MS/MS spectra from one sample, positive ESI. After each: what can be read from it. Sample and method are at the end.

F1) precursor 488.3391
(95.0862 | 25)[C7H11+] (110.0721 | 19) (114.0544 | 598)[C5H8NO2+] (115.0617 | 33) (133.1032 | 19)
(145.0999 | 17) (147.0814 | 39) (161.1319 | 59)[C12H17+] (165.0922 | 17) (180.1006 | 23)
(199.1488 | 37) (215.1506 | 18) (239.1789 | 22) (253.1883 | 17) (255.2112 | 30)[C19H27+]
(273.2208 | 48)[C19H29O+] (347.1884 | 19) (384.2897 | 26)[C25H38NO2+] (412.3164 | 59) (430.3301 | 139)[C27H44NO3+ (C2H2O2 lost)]
(431.3301 | 36) (442.3295 | 158)[C28H44NO3+ (CH2O2 lost)] (443.3387 | 31) (469.3351 | 17) (473.3426 | 17)
(486.2748 | 16) (486.3624 | 17) (488.3372 | 999)[C29H46NO5+ precursor]
Result: Best ion formula, uncertain: C29H46NO5+. Likely class: Steroids and steroid derivatives. This scan alone may not settle the call. Estimated probability 0.75. Retention time: 266 s.

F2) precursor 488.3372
(102.0701 | 12) (114.0551 | 568)[C5H8NO2+] (115.0567 | 35) (120.0831 | 15) (124.0801 | 17)
(147.0989 | 13) (163.1130 | 16) (218.0840 | 13) (238.1589 | 14) (255.2064 | 17)
(272.2163 | 12) (273.2235 | 29) (383.2966 | 17) (410.3008 | 12) (412.3185 | 36)[C27H42NO2+ (C2H4O3 lost)]
(430.3350 | 132) (431.3366 | 21) (442.3302 | 187)[C28H44NO3+ (CH2O2 lost)] (443.3330 | 46) (444.3342 | 14)
(451.3485 | 11) (460.9068 | 12) (472.3477 | 23) (473.3466 | 15) (485.2740 | 16)
(486.2469 | 14) (486.3150 | 22) (488.3372 | 999)[C29H46NO5+ precursor]
Result: Best ion formula, uncertain: C29H46NO5+. Estimated probability 0.83. Retention time: 267 s.
Structure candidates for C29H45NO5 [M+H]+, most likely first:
C#CCC(NC(=O)CCC(C)C1CCC2C3C(O)CC4CC(O)CCC4(C)C3CCC12C)C(=O)O 0.19
other 0.81

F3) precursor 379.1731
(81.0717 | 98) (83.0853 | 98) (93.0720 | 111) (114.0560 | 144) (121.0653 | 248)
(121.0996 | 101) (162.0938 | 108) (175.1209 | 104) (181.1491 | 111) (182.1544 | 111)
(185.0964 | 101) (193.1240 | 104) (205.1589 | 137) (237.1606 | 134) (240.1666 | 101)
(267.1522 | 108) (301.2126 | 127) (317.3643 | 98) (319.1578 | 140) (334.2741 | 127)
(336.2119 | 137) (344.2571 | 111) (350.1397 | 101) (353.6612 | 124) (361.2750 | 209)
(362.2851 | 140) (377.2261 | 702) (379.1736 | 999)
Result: Best ion formula, uncertain: C20H27O7+. This scan alone may not settle the call. Much of the strong signal is not assigned to this ion. Retention time: 272 s.

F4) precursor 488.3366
(96.0449 | 10) (114.0545 | 422)[C5H8NO2+] (115.0584 | 32) (124.0764 | 8) (161.1292 | 18)
(271.2073 | 16) (301.1351 | 9) (428.3127 | 36)[C27H42NO3+ (C2H4O2 lost)] (442.3293 | 102)[C28H44NO3+ (CH2O2 lost)] (443.3340 | 34)
(471.3160 | 10) (486.1112 | 11) (486.2328 | 9) (486.3249 | 15) (488.3374 | 999)[C29H46NO5+ precursor]
Result: Best ion formula, uncertain: C29H46NO5+. Estimated probability 0.76. Retention time: 271 s.

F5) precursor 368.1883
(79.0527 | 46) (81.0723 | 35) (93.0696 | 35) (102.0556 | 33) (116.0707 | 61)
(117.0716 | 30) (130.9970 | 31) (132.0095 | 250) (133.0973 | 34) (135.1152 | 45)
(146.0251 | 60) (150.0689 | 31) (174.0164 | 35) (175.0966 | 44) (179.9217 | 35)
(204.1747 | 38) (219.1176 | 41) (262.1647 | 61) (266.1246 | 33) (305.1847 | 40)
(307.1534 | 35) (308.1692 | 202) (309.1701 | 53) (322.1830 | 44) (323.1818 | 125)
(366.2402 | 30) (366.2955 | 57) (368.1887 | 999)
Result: The ion is C19H30NO4S+. This scan alone may not settle the call. Retention time: 265 s.

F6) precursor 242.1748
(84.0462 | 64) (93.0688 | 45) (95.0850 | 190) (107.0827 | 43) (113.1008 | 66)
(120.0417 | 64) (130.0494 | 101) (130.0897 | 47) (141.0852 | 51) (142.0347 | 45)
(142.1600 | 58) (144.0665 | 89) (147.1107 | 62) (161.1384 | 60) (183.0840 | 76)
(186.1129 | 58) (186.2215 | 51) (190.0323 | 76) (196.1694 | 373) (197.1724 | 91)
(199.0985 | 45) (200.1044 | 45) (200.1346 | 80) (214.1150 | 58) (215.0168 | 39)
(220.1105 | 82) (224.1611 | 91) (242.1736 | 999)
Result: The ion is C13H24NO3+. Retention time: 268 s.

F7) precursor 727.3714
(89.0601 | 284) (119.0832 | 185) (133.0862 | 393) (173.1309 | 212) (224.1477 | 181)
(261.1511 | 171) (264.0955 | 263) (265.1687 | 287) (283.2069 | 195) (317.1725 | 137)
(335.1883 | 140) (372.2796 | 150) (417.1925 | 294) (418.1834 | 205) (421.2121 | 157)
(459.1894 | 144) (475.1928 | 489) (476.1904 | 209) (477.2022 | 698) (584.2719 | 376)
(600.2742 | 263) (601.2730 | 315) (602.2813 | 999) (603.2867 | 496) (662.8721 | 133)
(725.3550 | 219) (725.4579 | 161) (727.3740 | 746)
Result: Small ions: 133.0862 C6H13O3+, 89.0601 C4H9O2+. Formula: undetermined. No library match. Retention time: 272 s.

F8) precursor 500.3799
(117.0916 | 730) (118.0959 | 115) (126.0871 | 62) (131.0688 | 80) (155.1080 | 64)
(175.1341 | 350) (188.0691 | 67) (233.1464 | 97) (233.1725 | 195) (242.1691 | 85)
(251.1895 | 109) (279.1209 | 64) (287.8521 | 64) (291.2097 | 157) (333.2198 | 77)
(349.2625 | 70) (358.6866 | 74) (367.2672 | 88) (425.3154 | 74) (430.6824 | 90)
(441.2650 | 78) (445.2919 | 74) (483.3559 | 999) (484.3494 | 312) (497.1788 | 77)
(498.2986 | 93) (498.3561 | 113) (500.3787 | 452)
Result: The ion is C24H54NO9+. This scan alone may not settle the call. Retention time: 265 s.

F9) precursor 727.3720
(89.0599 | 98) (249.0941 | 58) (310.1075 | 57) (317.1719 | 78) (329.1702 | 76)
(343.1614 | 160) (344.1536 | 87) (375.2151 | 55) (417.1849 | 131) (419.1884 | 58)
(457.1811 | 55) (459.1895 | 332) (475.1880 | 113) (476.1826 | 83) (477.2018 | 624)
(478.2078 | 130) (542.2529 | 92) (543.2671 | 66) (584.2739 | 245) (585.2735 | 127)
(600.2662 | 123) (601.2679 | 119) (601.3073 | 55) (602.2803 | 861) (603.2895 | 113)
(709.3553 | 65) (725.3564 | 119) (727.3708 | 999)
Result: Small ions: 89.0599 C4H9O2+. Formula: undetermined. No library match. Retention time: 271 s.

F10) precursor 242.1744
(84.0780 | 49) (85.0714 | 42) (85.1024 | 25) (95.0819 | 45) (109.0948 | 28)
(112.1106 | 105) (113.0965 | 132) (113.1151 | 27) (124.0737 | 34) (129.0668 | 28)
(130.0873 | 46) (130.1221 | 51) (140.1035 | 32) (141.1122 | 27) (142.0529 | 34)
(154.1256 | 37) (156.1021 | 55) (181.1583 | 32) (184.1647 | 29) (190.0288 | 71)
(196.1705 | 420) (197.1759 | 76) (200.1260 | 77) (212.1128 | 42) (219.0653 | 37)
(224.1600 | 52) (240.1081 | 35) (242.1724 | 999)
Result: Losses from the precursor: C3H6 to 200.1260. Small ions: 156.1021 C8H14NO2+, 113.0965 C7H13O+. Formula: undetermined. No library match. Retention time: 271 s.

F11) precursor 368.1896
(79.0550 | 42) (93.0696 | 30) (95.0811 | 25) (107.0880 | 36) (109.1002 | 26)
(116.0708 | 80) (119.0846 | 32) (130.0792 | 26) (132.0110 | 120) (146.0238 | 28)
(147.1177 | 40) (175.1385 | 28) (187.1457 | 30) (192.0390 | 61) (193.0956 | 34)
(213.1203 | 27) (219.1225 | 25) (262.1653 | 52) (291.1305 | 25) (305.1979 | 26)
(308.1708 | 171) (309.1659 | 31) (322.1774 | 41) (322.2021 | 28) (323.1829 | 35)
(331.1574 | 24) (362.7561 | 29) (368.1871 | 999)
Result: The ion is C19H30NO4S+. This scan alone may not settle the call. Retention time: 266 s.

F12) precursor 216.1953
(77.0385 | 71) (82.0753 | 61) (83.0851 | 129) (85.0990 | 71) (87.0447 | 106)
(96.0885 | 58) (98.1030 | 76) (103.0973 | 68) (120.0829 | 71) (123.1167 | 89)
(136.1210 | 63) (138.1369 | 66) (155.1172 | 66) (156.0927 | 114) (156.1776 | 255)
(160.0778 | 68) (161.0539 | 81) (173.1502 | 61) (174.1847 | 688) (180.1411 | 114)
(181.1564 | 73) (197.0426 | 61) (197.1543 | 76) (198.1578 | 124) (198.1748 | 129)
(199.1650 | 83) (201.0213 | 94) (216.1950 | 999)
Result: The ion is C12H26NO2+. Retention time: 269 s.

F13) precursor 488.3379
(89.0599 | 17) (114.0545 | 464)[C5H8NO2+] (115.0618 | 17) (126.0897 | 10) (133.0999 | 11)
(161.1301 | 14) (273.2184 | 11) (383.2979 | 16) (412.3253 | 13) (428.3014 | 10)
(430.3309 | 55)[C27H44NO3+ (C2H2O2 lost)] (431.3265 | 13) (442.3325 | 92)[C28H44NO3+ (CH2O2 lost)] (443.3263 | 29) (486.3321 | 22)
(488.3367 | 999)[C29H46NO5+ precursor]
Result: Best ion formula, uncertain: C29H46NO5+. Estimated probability 0.76. Retention time: 267 s.

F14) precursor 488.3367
(89.0637 | 12) (96.0473 | 10) (114.0544 | 423)[C5H8NO2+] (115.0563 | 39) (124.0773 | 9)
(133.0807 | 17) (161.1308 | 12) (271.2032 | 17) (272.2102 | 13) (430.3294 | 31)[C27H44NO3+ (C2H2O2 lost)]
(442.3329 | 97) (443.3346 | 30) (488.3366 | 999)[C29H46NO5+ precursor]
Result: The ion is C29H46NO5+. This scan alone may not settle the call. Estimated probability 0.95. Retention time: 268 s.
Structure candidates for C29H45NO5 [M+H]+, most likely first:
C#CCC(NC(=O)CCC(C)C1CCC2C3C(O)CC4CC(O)CCC4(C)C3CCC12C)C(=O)O 0.13
other 0.87

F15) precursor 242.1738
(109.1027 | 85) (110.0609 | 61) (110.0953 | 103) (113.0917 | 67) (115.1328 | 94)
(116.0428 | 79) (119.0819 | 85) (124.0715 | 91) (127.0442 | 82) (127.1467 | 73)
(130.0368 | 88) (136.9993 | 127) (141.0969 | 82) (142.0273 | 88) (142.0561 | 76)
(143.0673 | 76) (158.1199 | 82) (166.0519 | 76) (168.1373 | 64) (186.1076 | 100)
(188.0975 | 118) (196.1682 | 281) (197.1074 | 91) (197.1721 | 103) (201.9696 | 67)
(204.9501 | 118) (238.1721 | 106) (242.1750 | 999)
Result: The ion is C13H24NO3+. This scan alone may not settle the call. Retention time: 269 s.

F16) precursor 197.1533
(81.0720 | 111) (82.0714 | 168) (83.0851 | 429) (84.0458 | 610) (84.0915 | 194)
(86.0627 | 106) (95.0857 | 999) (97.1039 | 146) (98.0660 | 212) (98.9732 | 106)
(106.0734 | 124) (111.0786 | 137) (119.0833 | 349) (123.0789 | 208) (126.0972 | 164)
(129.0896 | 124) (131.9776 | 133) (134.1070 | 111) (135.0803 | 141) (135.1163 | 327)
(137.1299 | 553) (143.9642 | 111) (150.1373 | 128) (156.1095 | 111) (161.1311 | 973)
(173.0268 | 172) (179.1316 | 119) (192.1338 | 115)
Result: Ion C12H21O2+, likely [M+H]+ of C12H20O2; structure open. Retention time: 270 s.

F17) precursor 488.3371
(114.0548 | 665)[C5H8NO2+] (115.0569 | 31) (271.2035 | 26) (428.3113 | 26) (442.3319 | 200)[C28H44NO3+ (CH2O2 lost)]
(443.3323 | 30) (444.3367 | 16) (488.3369 | 999)[C29H46NO5+ precursor]
Result: Best ion formula, uncertain: C29H46NO5+. Likely class: Steroids and steroid derivatives. Estimated probability 0.76. Retention time: 270 s.

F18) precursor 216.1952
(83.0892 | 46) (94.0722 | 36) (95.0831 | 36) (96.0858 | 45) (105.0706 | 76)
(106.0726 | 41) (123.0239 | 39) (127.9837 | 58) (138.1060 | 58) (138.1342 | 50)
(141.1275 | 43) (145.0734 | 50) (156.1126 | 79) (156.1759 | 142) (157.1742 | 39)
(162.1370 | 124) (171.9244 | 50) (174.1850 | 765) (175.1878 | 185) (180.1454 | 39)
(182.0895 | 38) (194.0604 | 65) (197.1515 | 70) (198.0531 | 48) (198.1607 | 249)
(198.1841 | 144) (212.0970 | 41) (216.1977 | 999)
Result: Losses from the precursor: H2O to 198.1841, C2H2O to 174.1850. Ranked ion formulas (unconfirmed): C12H26NO2+ 0.71. Assuming C12H26NO2+: fragments: 198.1841 C12H24NO+, 174.1850 C10H24NO+, 141.1275 C9H17O+, 105.0706 C8H9+. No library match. Retention time: 269 s.

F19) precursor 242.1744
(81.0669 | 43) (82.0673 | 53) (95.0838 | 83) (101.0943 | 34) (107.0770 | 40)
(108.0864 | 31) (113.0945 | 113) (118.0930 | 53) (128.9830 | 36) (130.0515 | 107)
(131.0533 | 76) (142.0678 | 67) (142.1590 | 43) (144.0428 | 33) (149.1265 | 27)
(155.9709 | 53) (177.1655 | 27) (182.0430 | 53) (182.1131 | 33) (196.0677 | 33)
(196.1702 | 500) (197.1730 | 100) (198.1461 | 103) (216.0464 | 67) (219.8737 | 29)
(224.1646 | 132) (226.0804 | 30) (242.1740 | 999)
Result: Best ion formula, uncertain: C13H24NO3+. Retention time: 268 s.

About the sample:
Source: Homo sapiens
MS platform: maXis
Study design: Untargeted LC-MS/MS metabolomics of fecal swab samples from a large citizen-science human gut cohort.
Clinical group: unhealthy (not otherwise specified)
Extract: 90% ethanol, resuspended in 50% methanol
Material: feces
Title: AmericanGut3K dataset
